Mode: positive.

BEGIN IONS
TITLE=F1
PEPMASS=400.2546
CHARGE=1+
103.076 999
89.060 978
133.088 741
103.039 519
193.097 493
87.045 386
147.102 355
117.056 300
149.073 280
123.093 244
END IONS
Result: Tentative composition C17H38NO9+. A better scan would help confirm this. Estimated probability 0.80. Retention 140 s.
Peaks:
147.102 C7H15O3+
133.088 C6H13O3+
117.056 C5H9O3+
103.076 C5H11O2+
103.039 C4H7O3+
89.060 C4H9O2+
87.045 C4H7O2+

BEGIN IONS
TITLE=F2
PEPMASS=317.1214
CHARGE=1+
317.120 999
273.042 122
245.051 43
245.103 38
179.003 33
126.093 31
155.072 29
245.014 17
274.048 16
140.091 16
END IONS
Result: Tentative composition C12H22NaO8+. Retention 140 s.

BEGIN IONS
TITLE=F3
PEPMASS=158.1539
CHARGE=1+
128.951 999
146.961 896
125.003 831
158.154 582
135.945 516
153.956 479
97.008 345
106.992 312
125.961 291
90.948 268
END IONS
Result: Likely formula C9H19NO ([M+H]+, ion C9H20NO+). Much of the strong signal is not assigned to this ion. Retention 140 s.

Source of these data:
Source: Homo sapiens
MS platform: Q Exactive
Study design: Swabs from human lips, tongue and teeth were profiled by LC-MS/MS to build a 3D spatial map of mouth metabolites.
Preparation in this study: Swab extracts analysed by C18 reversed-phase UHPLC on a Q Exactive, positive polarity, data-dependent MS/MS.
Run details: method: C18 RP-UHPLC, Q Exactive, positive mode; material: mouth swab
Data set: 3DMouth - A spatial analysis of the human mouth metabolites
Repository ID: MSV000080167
